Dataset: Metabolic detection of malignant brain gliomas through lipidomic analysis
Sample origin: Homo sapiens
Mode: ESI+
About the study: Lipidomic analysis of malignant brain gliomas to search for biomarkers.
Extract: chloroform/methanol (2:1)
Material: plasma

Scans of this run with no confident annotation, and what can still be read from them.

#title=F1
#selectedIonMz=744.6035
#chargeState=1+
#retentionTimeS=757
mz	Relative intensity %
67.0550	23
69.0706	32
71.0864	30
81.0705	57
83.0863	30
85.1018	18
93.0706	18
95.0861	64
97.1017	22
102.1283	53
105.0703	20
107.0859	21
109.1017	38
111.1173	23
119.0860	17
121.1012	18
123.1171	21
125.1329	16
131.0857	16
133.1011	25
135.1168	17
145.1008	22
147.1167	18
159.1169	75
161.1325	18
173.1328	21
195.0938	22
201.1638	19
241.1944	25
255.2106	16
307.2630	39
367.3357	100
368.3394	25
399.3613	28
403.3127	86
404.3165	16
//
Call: Fragments with one fitting formula: 173.1328 C13H17+, 161.1325 C12H17+, 159.1169 C12H15+, 147.1167 C11H15+, 135.1168 C10H15+, 133.1011 C10H13+, 131.0857 C10H11+, 125.1329 C9H17+, 123.1171 C9H15+, 121.1012 C9H13+, 119.0860 C9H11+, 111.1173 C8H15+, 109.1017 C8H13+, 107.0859 C8H11+, 105.0703 C8H9+, 102.1283 C6H16N+, 97.1017 C7H13+, 95.0861 C7H11+, 93.0706 C7H9+, 85.1018 C6H13+, 83.0863 C6H11+, 81.0705 C6H9+, 71.0864 C5H11+, 69.0706 C5H9+, 67.0550 C5H7+.

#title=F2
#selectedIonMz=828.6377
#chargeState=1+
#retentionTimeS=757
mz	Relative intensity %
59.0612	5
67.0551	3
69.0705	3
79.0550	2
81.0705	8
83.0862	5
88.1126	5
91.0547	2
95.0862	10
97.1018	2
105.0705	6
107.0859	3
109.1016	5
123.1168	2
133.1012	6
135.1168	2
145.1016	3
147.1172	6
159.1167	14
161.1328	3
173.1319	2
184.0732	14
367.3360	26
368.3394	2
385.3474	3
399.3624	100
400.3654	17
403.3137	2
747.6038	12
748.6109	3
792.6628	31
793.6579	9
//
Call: Neutral losses: HCl to 792.6628. Fragments with one fitting formula: 147.1172 C11H15+, 133.1012 C10H13+, 109.1016 C8H13+, 105.0705 C8H9+, 95.0862 C7H11+, 88.1126 C5H14N+, 83.0862 C6H11+, 81.0705 C6H9+, 59.0612 C2H7N2+.

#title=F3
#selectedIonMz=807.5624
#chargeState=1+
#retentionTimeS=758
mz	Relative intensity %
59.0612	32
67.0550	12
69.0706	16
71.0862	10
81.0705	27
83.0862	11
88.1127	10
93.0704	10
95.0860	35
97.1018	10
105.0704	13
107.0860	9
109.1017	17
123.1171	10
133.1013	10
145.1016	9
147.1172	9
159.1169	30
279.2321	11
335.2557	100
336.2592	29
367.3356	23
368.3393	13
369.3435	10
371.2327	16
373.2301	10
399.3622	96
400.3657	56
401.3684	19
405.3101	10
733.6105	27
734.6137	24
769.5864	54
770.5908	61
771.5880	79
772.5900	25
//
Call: Neutral losses: HCl to 771.5880. Fragments with one fitting formula: 159.1169 C12H15+, 147.1172 C11H15+, 145.1016 C11H13+, 133.1013 C10H13+, 123.1171 C9H15+, 109.1017 C8H13+, 107.0860 C8H11+, 105.0704 C8H9+, 97.1018 C7H13+, 95.0860 C7H11+, 93.0704 C7H9+, 88.1127 C5H14N+, 83.0862 C6H11+, 81.0705 C6H9+, 71.0862 C5H11+, 69.0706 C5H9+, 67.0550 C5H7+, 59.0612 C2H7N2+.

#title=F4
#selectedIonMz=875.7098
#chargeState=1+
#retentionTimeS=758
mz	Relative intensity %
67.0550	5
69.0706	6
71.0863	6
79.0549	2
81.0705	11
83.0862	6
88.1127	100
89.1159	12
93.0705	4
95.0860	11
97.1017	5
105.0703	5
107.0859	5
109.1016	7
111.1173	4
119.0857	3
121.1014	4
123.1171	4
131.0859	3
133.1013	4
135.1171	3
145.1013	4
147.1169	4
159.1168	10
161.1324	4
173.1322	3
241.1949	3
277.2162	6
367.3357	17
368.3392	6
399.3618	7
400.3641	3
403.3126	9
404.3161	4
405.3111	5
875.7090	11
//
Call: Composition C55H96NaO6+; not identified further. This scan alone may not settle the call. Some main peaks are unassigned, so the spectrum may be mixed.

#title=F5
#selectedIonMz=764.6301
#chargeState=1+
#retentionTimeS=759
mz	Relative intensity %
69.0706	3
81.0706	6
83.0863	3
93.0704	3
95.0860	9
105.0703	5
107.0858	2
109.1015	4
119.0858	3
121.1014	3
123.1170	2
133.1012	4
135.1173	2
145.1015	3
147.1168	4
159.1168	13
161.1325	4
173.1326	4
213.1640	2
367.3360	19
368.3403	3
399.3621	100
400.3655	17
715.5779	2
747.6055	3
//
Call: Fragments with one fitting formula: 159.1168 C12H15+, 105.0703 C8H9+, 95.0860 C7H11+, 81.0706 C6H9+.

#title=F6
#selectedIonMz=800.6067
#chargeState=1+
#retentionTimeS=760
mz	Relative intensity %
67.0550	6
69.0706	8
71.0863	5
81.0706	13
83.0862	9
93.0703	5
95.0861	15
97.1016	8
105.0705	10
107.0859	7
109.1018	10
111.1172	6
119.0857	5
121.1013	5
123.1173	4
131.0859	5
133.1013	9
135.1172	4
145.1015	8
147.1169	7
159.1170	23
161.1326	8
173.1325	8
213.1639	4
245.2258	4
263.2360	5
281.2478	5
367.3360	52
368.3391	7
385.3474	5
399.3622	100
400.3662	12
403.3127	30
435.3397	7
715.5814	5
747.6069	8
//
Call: Fragments with one fitting formula: 161.1326 C12H17+, 159.1170 C12H15+, 147.1169 C11H15+, 145.1015 C11H13+, 133.1013 C10H13+, 111.1172 C8H15+, 109.1018 C8H13+, 107.0859 C8H11+, 105.0705 C8H9+, 97.1016 C7H13+, 95.0861 C7H11+, 83.0862 C6H11+, 81.0706 C6H9+, 69.0706 C5H9+, 67.0550 C5H7+.

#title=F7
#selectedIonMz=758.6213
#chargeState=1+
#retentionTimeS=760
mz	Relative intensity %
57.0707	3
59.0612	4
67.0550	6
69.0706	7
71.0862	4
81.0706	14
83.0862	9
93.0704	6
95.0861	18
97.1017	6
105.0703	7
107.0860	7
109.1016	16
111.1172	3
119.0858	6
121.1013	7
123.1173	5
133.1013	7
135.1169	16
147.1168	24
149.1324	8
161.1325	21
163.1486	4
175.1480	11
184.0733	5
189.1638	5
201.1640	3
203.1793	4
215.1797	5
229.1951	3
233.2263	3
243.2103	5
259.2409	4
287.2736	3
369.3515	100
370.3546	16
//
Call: Fragments with one fitting formula: 161.1325 C12H17+, 149.1324 C11H17+, 147.1168 C11H15+, 135.1169 C10H15+, 133.1013 C10H13+, 123.1173 C9H15+, 121.1013 C9H13+, 119.0858 C9H11+, 109.1016 C8H13+, 107.0860 C8H11+, 105.0703 C8H9+, 97.1017 C7H13+, 95.0861 C7H11+, 93.0704 C7H9+, 83.0862 C6H11+, 81.0706 C6H9+, 69.0706 C5H9+, 67.0550 C5H7+.

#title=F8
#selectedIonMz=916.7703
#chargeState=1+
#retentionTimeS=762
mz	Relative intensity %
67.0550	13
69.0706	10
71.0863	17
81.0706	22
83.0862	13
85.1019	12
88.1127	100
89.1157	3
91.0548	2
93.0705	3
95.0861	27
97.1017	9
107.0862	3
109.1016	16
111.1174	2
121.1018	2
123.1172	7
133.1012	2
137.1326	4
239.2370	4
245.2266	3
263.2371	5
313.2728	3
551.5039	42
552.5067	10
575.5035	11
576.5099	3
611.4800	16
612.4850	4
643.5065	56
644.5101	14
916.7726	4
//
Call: Fragments with one fitting formula: 123.1172 C9H15+, 109.1016 C8H13+, 97.1017 C7H13+, 95.0861 C7H11+, 88.1127 C5H14N+, 85.1019 C6H13+, 83.0862 C6H11+, 81.0706 C6H9+, 71.0863 C5H11+, 69.0706 C5H9+, 67.0550 C5H7+.

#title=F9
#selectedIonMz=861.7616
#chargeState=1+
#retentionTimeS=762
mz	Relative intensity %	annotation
60.0583	2
60.0646	10
67.0551	6	C5H7+
74.0972	100	C4H12N+
75.1005	10
81.0707	7	C6H9+
83.0862	2
86.0972	5	C5H12N+
88.1127	22	C5H14N+
93.0704	2
95.0862	7	C7H11+
102.1283	3
109.1019	2
184.0736	21
//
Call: Best ion formula, uncertain: C53H101N2O6+. This ion alone may not settle the call. Estimated probability 0.72.

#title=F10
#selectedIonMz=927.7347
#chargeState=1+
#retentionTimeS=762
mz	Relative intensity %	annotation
67.0550	11	C5H7+
69.0706	7	C5H9+
71.0863	3	C5H11+
74.0972	14
79.0549	6	C6H7+
81.0705	14	C6H9+
83.0863	5	C6H11+
85.1019	3	C6H13+
88.1128	7
91.0549	6	C7H7+
91.9361	3
93.0704	6	C7H9+
95.0860	15	C7H11+
97.1019	4	C7H13+
105.0705	3	C8H9+
107.0863	3	C8H11+
109.1015	7	C8H13+
119.0858	2	C9H11+
121.1017	4	C9H13+
123.1173	3	C9H15+
131.0860	1	C10H11+
133.1017	1	C10H13+
135.1172	4	C10H15+
147.1168	1	C11H15+
149.1330	3	C11H17+
313.2747	2	C19H37O3+
339.2895	1
575.5042	3
577.5219	2
601.5181	2
625.5185	1
645.4832	1	C41H66NaO4+
647.5062	3
653.4863	1
655.5044	1	C43H68NaO3+
927.7415	100	precursor
//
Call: Best ion formula, uncertain: C59H100NaO6+.

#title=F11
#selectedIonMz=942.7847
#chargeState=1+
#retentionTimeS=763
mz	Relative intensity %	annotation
67.0550	15	C5H7+
69.0706	13	C5H9+
71.0863	9	C5H11+
79.0549	5	C6H7+
81.0706	21	C6H9+
83.0862	13	C6H11+
85.1019	6	C6H13+
88.1127	100	C5H14N+
89.1159	2
93.0705	6	C7H9+
95.0861	23	C7H11+
97.1017	9	C7H13+
105.0704	2
107.0859	4	C8H11+
109.1016	11	C8H13+
111.1174	3
121.1016	6	C9H13+
123.1172	5	C9H15+
133.1013	3
135.1170	5	C10H15+
149.1325	3
245.2267	3
263.2372	4
265.2524	2
575.5024	4	C37H67O4+
577.5194	30	C37H69O4+
578.5228	9
601.5192	7	C39H69O4+
611.4800	8	C38H68KO3+
637.4968	8
638.5008	2
643.5064	25	C39H72KO4+
644.5085	6
669.5220	29	C41H74KO4+
670.5253	8
942.7881	5	precursor
//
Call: Best ion formula, uncertain: C57H109KNO6+. This ion alone may not settle the call. Estimated probability 0.56.

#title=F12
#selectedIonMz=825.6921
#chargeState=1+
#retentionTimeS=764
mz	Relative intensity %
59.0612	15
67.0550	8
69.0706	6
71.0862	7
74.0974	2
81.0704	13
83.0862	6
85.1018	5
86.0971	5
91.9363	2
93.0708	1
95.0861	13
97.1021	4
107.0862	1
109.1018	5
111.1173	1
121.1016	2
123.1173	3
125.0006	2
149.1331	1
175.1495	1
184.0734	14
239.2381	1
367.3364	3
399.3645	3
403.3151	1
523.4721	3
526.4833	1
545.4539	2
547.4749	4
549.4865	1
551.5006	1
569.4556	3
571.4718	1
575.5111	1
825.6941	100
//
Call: Fragments with one fitting formula: 149.1331 C11H17+, 123.1173 C9H15+, 121.1016 C9H13+, 111.1173 C8H15+, 109.1018 C8H13+, 107.0862 C8H11+, 97.1021 C7H13+, 95.0861 C7H11+, 93.0708 C7H9+, 86.0971 C5H12N+, 85.1018 C6H13+, 83.0862 C6H11+, 81.0704 C6H9+, 74.0974 C4H12N+, 71.0862 C5H11+, 69.0706 C5H9+, 67.0550 C5H7+, 59.0612 C2H7N2+.

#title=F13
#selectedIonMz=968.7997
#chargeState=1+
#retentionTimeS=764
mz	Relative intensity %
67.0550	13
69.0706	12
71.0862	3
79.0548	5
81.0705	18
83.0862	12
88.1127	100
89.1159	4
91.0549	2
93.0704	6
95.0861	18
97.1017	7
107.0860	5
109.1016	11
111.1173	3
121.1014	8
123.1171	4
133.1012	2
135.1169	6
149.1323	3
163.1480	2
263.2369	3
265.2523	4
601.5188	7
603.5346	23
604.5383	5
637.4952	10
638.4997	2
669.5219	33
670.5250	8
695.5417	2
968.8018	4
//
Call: Fragments with one fitting formula: 135.1169 C10H15+, 121.1014 C9H13+, 109.1016 C8H13+, 97.1017 C7H13+, 95.0861 C7H11+, 93.0704 C7H9+, 88.1127 C5H14N+, 83.0862 C6H11+, 81.0705 C6H9+, 69.0706 C5H9+, 67.0550 C5H7+.

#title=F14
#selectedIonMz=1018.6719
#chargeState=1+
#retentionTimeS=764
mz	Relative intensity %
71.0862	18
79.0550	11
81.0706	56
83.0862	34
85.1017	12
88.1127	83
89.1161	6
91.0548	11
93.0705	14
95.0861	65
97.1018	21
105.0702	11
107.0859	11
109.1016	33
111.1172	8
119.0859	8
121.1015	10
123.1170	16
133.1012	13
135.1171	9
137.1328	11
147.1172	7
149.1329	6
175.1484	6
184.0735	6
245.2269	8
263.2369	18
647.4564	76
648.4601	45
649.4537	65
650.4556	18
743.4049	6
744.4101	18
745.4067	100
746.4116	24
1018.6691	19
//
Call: Fragments with one fitting formula: 149.1329 C11H17+, 147.1172 C11H15+, 137.1328 C10H17+, 135.1171 C10H15+, 133.1012 C10H13+, 123.1170 C9H15+, 121.1015 C9H13+, 119.0859 C9H11+, 111.1172 C8H15+, 109.1016 C8H13+, 107.0859 C8H11+, 105.0702 C8H9+, 97.1018 C7H13+, 95.0861 C7H11+, 93.0705 C7H9+, 91.0548 C7H7+, 88.1127 C5H14N+, 85.1017 C6H13+, 83.0862 C6H11+, 81.0706 C6H9+, 79.0550 C6H7+, 71.0862 C5H11+.

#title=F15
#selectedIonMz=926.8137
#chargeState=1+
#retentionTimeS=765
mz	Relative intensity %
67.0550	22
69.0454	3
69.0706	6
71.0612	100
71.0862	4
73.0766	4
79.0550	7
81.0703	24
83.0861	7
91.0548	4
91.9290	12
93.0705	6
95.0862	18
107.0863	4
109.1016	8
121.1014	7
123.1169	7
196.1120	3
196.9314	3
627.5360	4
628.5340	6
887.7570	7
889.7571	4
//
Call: Best ion formula, uncertain: C59H106NO6+. What was isolated is the M+2 isotope of that ion.
